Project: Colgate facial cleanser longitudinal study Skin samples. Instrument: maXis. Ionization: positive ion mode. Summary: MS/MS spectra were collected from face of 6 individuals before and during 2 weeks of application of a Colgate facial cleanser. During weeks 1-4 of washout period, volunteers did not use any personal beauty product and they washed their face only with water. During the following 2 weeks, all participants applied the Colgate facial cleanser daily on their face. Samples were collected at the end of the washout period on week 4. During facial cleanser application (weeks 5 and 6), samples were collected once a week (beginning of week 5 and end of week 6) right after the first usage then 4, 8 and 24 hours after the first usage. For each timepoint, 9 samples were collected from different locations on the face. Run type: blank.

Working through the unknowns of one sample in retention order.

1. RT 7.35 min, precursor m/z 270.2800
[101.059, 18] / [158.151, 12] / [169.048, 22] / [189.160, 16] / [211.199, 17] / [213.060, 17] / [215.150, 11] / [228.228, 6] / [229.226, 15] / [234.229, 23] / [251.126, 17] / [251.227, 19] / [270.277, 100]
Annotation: Best ion formula, uncertain: C17H36NO+. This scan alone may not settle the call. Much of the strong signal is not assigned to this ion.

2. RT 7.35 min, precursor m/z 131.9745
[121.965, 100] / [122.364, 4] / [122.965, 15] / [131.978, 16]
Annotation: Reads as inorganic or metal-containing ion. This scan alone may not settle the call. Estimated probability 0.68.

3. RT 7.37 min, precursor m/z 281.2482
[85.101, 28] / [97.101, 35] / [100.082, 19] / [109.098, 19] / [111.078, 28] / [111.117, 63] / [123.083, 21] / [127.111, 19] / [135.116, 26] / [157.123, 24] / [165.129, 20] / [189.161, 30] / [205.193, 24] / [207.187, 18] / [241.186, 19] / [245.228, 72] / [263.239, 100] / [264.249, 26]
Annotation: Ion formula C18H33O2+; adduct and structure open. This scan alone may not settle the call.
